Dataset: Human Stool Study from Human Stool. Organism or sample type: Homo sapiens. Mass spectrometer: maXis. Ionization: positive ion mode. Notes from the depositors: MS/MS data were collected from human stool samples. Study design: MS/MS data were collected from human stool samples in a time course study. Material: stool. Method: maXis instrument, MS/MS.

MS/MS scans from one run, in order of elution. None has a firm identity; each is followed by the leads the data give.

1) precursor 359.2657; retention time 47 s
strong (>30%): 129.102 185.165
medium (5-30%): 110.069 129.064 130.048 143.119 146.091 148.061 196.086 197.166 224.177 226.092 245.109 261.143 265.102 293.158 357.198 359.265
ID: By mass alone: 146.091 C5H12N3O2+, 129.102 C6H13N2O+. Tentative formulas, best first: C22H35N2O2+ (40% of fragment height). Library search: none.

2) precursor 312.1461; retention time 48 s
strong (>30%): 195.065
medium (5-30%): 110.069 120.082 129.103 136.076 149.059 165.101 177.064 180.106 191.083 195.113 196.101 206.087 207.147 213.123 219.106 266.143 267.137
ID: By mass alone: 129.103 C6H13N2O+. Formula: undetermined. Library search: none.

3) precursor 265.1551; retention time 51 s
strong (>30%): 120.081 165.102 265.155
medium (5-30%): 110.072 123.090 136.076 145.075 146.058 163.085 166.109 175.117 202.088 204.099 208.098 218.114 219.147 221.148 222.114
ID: Likely formula C14H20N2O3 ([M+H]+, ion C14H21N2O3+). This scan alone may not settle the call.
Peak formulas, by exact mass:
- 120.081 C8H10N+
- 123.090 C7H11N2+
- 145.075 C9H9N2+
- 146.058 C9H8NO+
- 163.085 C9H11N2O+
- 165.102 C9H13N2O+
- 219.147 C13H19N2O+ (CH2O2 lost)
- 265.155 C14H21N2O3+ precursor

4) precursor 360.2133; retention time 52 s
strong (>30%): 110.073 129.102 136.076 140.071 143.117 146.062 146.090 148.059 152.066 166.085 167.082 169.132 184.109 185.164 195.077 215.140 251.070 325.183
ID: Formula: undetermined. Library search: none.

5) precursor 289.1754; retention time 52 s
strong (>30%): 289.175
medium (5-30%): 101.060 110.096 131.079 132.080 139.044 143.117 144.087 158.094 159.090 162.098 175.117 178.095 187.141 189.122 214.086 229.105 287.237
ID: Losses from the precursor: C6H10O4 to 143.117. By mass alone: 110.096 C7H12N+, 101.060 C5H9O2+. Tentative formulas, best first: C13H25N2O5+ (54% of fragment height). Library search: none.

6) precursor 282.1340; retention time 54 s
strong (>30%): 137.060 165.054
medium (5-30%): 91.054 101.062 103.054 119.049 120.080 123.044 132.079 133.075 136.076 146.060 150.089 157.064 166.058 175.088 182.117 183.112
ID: Ion formula probably C14H20NO5+.
Peak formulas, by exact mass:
- 91.054 C7H7+
- 103.054 C8H7+
- 119.049 C8H7O+
- 120.080 C8H10N+
- 123.044 C7H7O2+
- 132.079 C9H10N+
- 136.076 C8H10NO+
- 137.060 C8H9O2+
- 146.060 C9H8NO+
- 157.064 C11H9O+
- 165.054 C9H9O3+
- 182.117 C10H16NO2+

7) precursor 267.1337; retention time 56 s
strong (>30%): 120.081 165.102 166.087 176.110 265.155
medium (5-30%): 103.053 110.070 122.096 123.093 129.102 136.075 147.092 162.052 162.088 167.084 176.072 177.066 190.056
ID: Losses from the precursor: C3H9NO2 to 176.072. By mass alone: 122.096 C8H12N+, 120.081 C8H10N+, 103.053 C8H7+. Formula: undetermined. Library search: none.

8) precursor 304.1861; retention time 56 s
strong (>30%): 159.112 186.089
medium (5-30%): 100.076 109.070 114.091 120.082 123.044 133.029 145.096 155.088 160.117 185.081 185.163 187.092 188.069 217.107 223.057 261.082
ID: By mass alone: 145.096 C6H13N2O2+, 100.076 C5H10NO+. Tentative formulas, best first: C13H26N3O5+ (50% of fragment height). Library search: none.

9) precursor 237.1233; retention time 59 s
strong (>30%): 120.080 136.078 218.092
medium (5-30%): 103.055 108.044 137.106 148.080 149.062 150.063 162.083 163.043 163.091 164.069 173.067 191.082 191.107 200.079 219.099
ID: The ion is C12H17N2O3+. This scan alone may not settle the call. Much of the strong signal is not assigned to this ion.

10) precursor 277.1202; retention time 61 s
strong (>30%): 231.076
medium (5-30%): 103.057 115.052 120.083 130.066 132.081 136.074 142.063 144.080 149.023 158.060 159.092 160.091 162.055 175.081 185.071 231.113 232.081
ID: By mass alone: 144.080 C10H10N+. Formula: undetermined. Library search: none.

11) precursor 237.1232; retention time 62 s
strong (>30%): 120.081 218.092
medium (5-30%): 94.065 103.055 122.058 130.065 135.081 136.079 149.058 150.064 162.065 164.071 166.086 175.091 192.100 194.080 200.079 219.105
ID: Ion formula probably C12H17N2O3+.
Peak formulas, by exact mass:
- 94.065 C6H8N+
- 103.055 C8H7+
- 120.081 C8H10N+
- 122.058 C7H8NO+
- 130.065 C9H8N+
- 135.081 C9H11O+
- 149.058 C9H9O2+ (C3H8N2O lost)
- 166.086 C9H12NO2+ (C3H5NO lost)
- 192.100 C11H14NO2+ (CH3NO lost)
- 194.080 C10H12NO3+ (C2H5N lost)
Candidates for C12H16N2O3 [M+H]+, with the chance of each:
- beta-Ala-Phe, NCCC(=O)NC(Cc1ccccc1)C(=O)O 0.22
- not listed 0.78

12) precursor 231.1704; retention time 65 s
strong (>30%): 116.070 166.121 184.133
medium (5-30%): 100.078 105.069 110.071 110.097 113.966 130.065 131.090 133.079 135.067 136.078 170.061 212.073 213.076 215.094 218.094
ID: Ion formula probably C11H23N2O3+. This scan alone may not settle the call. Much of the strong signal is not assigned to this ion.

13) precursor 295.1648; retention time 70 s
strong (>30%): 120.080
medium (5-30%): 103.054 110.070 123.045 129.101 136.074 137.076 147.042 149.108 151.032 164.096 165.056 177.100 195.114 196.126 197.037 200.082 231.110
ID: Likely formula C15H22N2O4 ([M+H]+, ion C15H23N2O4+). This scan alone may not settle the call.
Peak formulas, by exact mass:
- 103.054 C8H7+
- 120.080 C8H10N+
- 129.101 C6H13N2O+
- 136.074 C8H10NO+
- 147.042 C9H7O2+
- 177.100 C10H13N2O+
- 231.110 C13H15N2O2+ (C2H8O2 lost)

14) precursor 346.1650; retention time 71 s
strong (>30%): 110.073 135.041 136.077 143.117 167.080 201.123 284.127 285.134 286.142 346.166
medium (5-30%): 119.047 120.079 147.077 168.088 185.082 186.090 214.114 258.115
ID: Ion formula probably C19H24NO5+. This scan alone may not settle the call.

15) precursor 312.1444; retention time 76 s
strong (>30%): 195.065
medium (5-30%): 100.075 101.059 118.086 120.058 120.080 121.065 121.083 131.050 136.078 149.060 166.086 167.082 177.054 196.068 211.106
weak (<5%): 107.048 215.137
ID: Ion formula probably C15H22NO6+.
Peak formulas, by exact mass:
- 100.075 C5H10NO+
- 101.059 C5H9O2+
- 107.048 C7H7O+
- 118.086 C5H12NO2+
- 120.080 C8H10N+
- 121.065 C8H9O+
- 166.086 C9H12NO2+
- 177.054 C10H9O3+
- 195.065 C10H11O4+

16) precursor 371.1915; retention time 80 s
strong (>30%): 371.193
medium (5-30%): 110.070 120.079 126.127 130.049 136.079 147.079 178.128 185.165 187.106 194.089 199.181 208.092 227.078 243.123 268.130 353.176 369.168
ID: Ion formula probably C21H27N2O4+. This scan alone may not settle the call.

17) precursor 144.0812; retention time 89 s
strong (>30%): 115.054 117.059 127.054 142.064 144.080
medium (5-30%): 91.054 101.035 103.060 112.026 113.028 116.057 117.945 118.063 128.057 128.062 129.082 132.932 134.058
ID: The ion is C10H10N+. This scan alone may not settle the call.

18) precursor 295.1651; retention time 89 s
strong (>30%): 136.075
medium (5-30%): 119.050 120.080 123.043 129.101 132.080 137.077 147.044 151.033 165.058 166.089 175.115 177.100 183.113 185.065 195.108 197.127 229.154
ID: Likely formula C15H22N2O4 ([M+H]+, ion C15H23N2O4+). Likely class: Carboxylic acids and derivatives.
Peak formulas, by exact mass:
- 120.080 C8H10N+
- 123.043 C7H7O2+
- 129.101 C6H13N2O+
- 132.080 C9H10N+
- 136.075 C8H10NO+
- 147.044 C9H7O2+
- 177.100 C10H13N2O+
- 197.127 C10H17N2O2+ (C5H6O2 lost)
- 229.154 C11H21N2O3+ (C4H2O lost)

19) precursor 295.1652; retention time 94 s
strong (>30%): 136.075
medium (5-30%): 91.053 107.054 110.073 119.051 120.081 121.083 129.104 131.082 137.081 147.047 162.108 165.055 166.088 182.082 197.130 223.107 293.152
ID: Likely formula C15H22N2O4 ([M+H]+, ion C15H23N2O4+). Likely class: Carboxylic acids and derivatives.
Peak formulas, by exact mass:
- 91.053 C7H7+
- 120.081 C8H10N+
- 131.082 C5H11N2O2+
- 136.075 C8H10NO+
- 165.055 C9H9O3+
- 223.107 C11H15N2O3+ (C4H8O lost)

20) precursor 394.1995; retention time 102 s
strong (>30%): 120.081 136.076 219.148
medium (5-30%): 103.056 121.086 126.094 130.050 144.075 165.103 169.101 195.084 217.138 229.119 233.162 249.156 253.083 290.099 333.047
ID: By mass alone: 120.081 C8H10N+. Formula: undetermined. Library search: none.

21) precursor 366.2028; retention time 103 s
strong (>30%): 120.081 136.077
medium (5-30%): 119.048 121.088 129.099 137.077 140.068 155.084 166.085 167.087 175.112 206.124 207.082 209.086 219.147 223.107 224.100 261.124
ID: Ion formula probably C18H28N3O5+.
Peak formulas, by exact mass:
- 119.048 C8H7O+
- 120.081 C8H10N+
- 155.084 C12H11+
- 166.085 C9H12NO2+
- 175.112 C12H15O+
- 219.147 C13H19N2O+
- 223.107 C11H15N2O3+
- 224.100 C10H14N3O3+

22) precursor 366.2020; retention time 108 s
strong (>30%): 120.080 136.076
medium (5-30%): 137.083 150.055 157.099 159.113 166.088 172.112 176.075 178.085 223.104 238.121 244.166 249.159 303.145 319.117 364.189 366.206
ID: Likely formula C18H27N3O5 ([M+H]+, ion C18H28N3O5+).
Peak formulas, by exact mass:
- 120.080 C8H10N+
- 136.076 C8H10NO+
- 150.055 C8H8NO2+
- 157.099 C12H13+
- 159.113 C7H15N2O2+
- 172.112 C12H14N+
- 178.085 C10H12NO2+
- 238.121 C16H16NO+
- 249.159 C14H21N2O2+
Candidates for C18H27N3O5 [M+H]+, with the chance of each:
- Leu-Tyr-Ala, CC(C)CC(N)C(=O)NC(Cc1ccc(O)cc1)C(=O)NC(C)C(=O)O 0.19
- Tyr-Ala-Leu, CC(C)CC(NC(=O)C(C)NC(=O)C(N)Cc1ccc(O)cc1)C(=O)O 0.13
- Tyr-Leu-Ala, CC(C)CC(NC(=O)C(N)Cc1ccc(O)cc1)C(=O)NC(C)C(=O)O 0.10
- Ile-Tyr-Ala, CCC(C)C(N)C(=O)NC(Cc1ccc(O)cc1)C(=O)NC(C)C(=O)O 0.05
- Ala-Tyr-Leu, CC(C)CC(NC(=O)C(Cc1ccc(O)cc1)NC(=O)C(C)N)C(=O)O 0.04
- not listed 0.49

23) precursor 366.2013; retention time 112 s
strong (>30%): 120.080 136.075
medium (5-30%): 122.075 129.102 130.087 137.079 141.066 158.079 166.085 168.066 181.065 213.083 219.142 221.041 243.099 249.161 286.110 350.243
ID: Likely formula C18H27N3O5 ([M+H]+, ion C18H28N3O5+).
Peak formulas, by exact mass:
- 120.080 C8H10N+
- 129.102 C6H13N2O+
- 130.087 C6H12NO2+
- 136.075 C8H10NO+
- 141.066 C6H9N2O2+
- 158.079 C7H12NO3+
- 166.085 C9H12NO2+
- 168.066 C8H10NO3+
- 181.065 C13H9O+
- 243.099 C15H15O3+
Candidates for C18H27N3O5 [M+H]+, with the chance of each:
- Tyr-Ala-Leu, CC(C)CC(NC(=O)C(C)NC(=O)C(N)Cc1ccc(O)cc1)C(=O)O 0.14
- Tyr-Leu-Ala, CC(C)CC(NC(=O)C(N)Cc1ccc(O)cc1)C(=O)NC(C)C(=O)O 0.12
- Tyr-Ile-Ala, CCC(C)C(NC(=O)C(N)Cc1ccc(O)cc1)C(=O)NC(C)C(=O)O 0.06
- Leu-Tyr-Ala, CC(C)CC(N)C(=O)NC(Cc1ccc(O)cc1)C(=O)NC(C)C(=O)O 0.05
- Ile-Tyr-Ala, CCC(C)C(N)C(=O)NC(Cc1ccc(O)cc1)C(=O)NC(C)C(=O)O 0.05
- not listed 0.58

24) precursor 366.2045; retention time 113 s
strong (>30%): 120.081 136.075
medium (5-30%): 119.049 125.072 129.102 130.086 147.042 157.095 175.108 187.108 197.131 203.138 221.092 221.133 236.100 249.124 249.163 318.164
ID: By mass alone: 130.086 C6H12NO2+. Formula: undetermined. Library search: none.

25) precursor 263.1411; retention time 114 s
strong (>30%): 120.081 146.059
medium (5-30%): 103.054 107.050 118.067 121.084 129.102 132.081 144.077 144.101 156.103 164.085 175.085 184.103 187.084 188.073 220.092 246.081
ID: By mass alone: 132.081 C9H10N+, 120.081 C8H10N+, 103.054 C8H7+. Tentative formulas, best first: C11H23N2O3S+ (66% of fragment height). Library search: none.
